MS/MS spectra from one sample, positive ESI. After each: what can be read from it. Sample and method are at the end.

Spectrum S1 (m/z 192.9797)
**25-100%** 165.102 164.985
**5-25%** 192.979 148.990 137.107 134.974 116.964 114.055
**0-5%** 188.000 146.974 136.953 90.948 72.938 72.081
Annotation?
Likely inorganic or metal-containing ion. Estimated probability 0.80. It comes off at 0.5 min.

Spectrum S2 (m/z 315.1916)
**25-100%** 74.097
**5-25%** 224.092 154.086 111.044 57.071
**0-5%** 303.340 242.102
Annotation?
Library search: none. No formula scored well. Fragments with one fitting formula: 154.086 C8H12NO2+, 111.044 C6H7O2+. It comes off at 0.8 min.

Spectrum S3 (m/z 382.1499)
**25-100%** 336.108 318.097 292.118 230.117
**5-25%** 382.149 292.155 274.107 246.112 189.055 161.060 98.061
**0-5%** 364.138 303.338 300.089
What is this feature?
Best ion formula, uncertain: C18H24NO8+. Estimated probability 0.50. It comes off at 1.0 min.
Fragment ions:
  382.149: C18H24NO8+ (precursor)
  336.108: C16H18NO7+ (C2H6O lost)
  292.155: C16H22NO4+ (C2H2O4 lost)
  292.118: C15H18NO5+ (C3H6O3 lost)
  274.107: C15H16NO4+ (C3H8O4 lost)
  246.112: C14H16NO3+ (C4H8O5 lost)
  189.055: C11H9O3+ (C7H15NO5 lost)
  161.060: C10H9O2+
  98.061: C5H8NO+

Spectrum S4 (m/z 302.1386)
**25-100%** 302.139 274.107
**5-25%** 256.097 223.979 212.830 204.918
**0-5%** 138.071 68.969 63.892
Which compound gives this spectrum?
Likely formula C17H19NO4 ([M+H]+, ion C17H20NO4+). Estimated probability 0.74. It comes off at 1.5 min.
Fragment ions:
  302.139: C17H20NO4+ (precursor)
  274.107: C15H16NO4+ (C2H4 lost)
  256.097: C15H14NO3+ (C2H6O lost)
Chance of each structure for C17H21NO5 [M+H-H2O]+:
  CCOC(=O)C1=C(C)NC(C)=C(C(=O)OCC)C1c1ccco1, p=14%
  none of these, p=86%

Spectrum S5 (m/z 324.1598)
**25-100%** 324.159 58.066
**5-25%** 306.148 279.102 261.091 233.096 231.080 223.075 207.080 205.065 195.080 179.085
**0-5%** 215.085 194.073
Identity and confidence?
Likely formula C20H21NO3 ([M+H]+, ion C20H22NO3+). Estimated probability 0.87. It comes off at 2.2 min.
Fragment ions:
  324.159: C20H22NO3+ (precursor)
  279.102: C18H15O3+ (C2H7N lost)
  261.091: C18H13O2+ (C2H9NO lost)
  233.096: C17H13O+ (C3H9NO2 lost)
  231.080: C17H11O+ (C3H11NO2 lost)
  207.080: C15H11O+ (C5H11NO2 lost)
  205.065: C15H9O+ (C5H13NO2 lost)
  195.080: C14H11O+ (C6H11NO2 lost)
  179.085: C14H11+ (C6H11NO3 lost)
  58.066: C3H8N+

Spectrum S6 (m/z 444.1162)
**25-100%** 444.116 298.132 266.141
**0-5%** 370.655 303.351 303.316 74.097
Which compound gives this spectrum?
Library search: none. Formula candidates: C13H29NNaO10P2+ 0.16. It comes off at 1.9 min.

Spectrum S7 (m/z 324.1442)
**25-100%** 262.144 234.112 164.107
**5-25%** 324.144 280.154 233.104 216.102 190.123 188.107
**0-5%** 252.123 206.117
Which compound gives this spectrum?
Best ion formula, uncertain: C16H22NO6+. Estimated probability 0.63. It comes off at 0.8 min.
Fragment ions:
  324.144: C16H22NO6+ (precursor)
  280.154: C15H22NO4+ (CO2 lost)
  262.144: C15H20NO3+ (CH2O3 lost)
  234.112: C13H16NO3+ (C3H6O3 lost)
  216.102: C13H14NO2+ (C3H8O4 lost)
  206.117: C12H16NO2+ (C4H6O4 lost)
  190.123: C12H16NO+ (C4H6O5 lost)
  188.107: C12H14NO+ (C4H8O5 lost)
  164.107: C10H14NO+ (C6H8O5 lost)

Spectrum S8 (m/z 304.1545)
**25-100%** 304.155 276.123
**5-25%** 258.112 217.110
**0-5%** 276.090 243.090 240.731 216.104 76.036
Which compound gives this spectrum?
Likely formula C17H21NO4 ([M+H]+, ion C17H22NO4+). Estimated probability 0.80. It comes off at 1.8 min.
Fragment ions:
  304.155: C17H22NO4+ (precursor)
  276.123: C15H18NO4+ (C2H4 lost)
  258.112: C15H16NO3+ (C2H6O lost)
  217.110: C13H15NO2+•

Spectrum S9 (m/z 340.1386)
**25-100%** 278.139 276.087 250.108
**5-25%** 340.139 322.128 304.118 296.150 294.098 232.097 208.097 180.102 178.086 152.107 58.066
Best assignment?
Best ion formula, uncertain: C16H22NO7+. Estimated probability 0.65. It comes off at 1.8 min.
Fragment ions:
  340.139: C16H22NO7+ (precursor)
  296.150: C15H22NO5+ (CO2 lost)
  294.098: C14H16NO6+ (C2H6O lost)
  278.139: C15H20NO4+ (CH2O3 lost)
  276.087: C14H14NO5+ (C2H8O2 lost)
  250.108: C13H16NO4+ (C3H6O3 lost)
  232.097: C13H14NO3+ (C3H8O4 lost)
  208.097: C11H14NO3+ (C5H8O4 lost)
  180.102: C10H14NO2+ (C6H8O5 lost)
  178.086: C10H12NO2+ (C6H10O5 lost)
  152.107: C9H14NO+ (C7H8O6 lost)
  58.066: C3H8N+

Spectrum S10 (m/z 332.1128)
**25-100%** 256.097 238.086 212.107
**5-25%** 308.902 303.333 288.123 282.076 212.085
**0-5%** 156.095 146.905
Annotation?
Likely formula C17H17NO6 ([M+H]+, ion C17H18NO6+). Estimated probability 0.87. It comes off at 1.0 min.
Fragment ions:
  288.123: C16H18NO4+ (CO2 lost)
  282.076: C16H12NO4+ (CH6O2 lost)
  256.097: C15H14NO3+ (C2H4O3 lost)
  238.086: C15H12NO2+ (C2H6O4 lost)
  212.107: C14H14NO+ (C3H4O5 lost)
Chance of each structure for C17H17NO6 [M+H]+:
  COC(=O)c1ccccc1C1C(C(=O)O)=C(C)N=C(C)C1C(=O)O (in silico), p=14%
  none of these, p=86%

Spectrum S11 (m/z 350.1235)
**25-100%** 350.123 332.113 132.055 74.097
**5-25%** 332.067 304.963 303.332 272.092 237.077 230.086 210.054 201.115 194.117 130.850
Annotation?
Best ion formula, uncertain: C17H20NO7+. This ion alone may not settle the call. Estimated probability 0.76. It comes off at 2.3 min.
Fragment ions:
  350.123: C17H20NO7+ (precursor)
  332.113: C17H18NO6+ (H2O lost)
  272.092: C15H14NO4+ (C2H6O3 lost)
  237.077: C12H13O5+ (C5H7NO2 lost)
  74.097: C4H12N+

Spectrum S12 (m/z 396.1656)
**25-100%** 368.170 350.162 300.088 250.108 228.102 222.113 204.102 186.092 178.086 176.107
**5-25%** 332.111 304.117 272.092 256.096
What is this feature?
Likely formula C19H25NO8 ([M+H]+, ion C19H26NO8+). Estimated probability 0.87. It comes off at 2.3 min.
Fragment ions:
  368.170: C18H26NO7+ (CO lost)
  300.088: C16H14NO5+ (C3H12O3 lost)
  250.108: C13H16NO4+ (C6H10O4 lost)
  228.102: C14H14NO2+ (C5H12O6 lost)
  222.113: C12H16NO3+ (C7H10O5 lost)
  204.102: C12H14NO2+ (C7H12O6 lost)
  186.092: C12H12NO+
  178.086: C10H12NO2+
  176.107: C11H14NO+

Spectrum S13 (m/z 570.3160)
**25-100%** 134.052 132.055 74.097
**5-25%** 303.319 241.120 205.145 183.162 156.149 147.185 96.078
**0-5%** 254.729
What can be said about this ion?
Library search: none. No formula scored well. Fragments with one fitting formula: 156.149 C8H18N3+, 74.097 C4H12N+. It comes off at 2.3 min.

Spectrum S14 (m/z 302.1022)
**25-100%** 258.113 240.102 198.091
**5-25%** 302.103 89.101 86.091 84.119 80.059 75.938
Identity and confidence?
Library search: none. Formula candidates: C16H16NO5+ 0.83. Top candidate: [M+H]+ of C16H15NO5. Under C16H16NO5+: fragments: 258.113 C15H16NO3+, 240.102 C15H14NO2+, 198.091 C13H12NO+. Precursor loses CO2 to 258.113. It comes off at 1.1 min.

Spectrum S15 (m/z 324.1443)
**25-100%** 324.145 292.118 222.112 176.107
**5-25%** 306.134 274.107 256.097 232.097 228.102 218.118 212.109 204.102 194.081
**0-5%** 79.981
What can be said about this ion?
Likely formula C16H21NO6 ([M+H]+, ion C16H22NO6+). Estimated probability 0.72. It comes off at 1.7 min.
Fragment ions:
  324.145: C16H22NO6+ (precursor)
  306.134: C16H20NO5+ (H2O lost)
  292.118: C15H18NO5+ (CH4O lost)
  256.097: C15H14NO3+ (CH8O3 lost)
  232.097: C13H14NO3+ (C3H8O3 lost)
  228.102: C14H14NO2+ (C2H8O4 lost)
  222.112: C12H16NO3+ (C4H6O3 lost)
  218.118: C13H16NO2+ (C3H6O4 lost)
  204.102: C12H14NO2+ (C4H8O4 lost)
  194.081: C10H12NO3+ (C6H10O3 lost)
  176.107: C11H14NO+ (C5H8O5 lost)

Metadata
Run type: pooled QC
Dataset: ChemProp2-Xenobiotic Metabolism
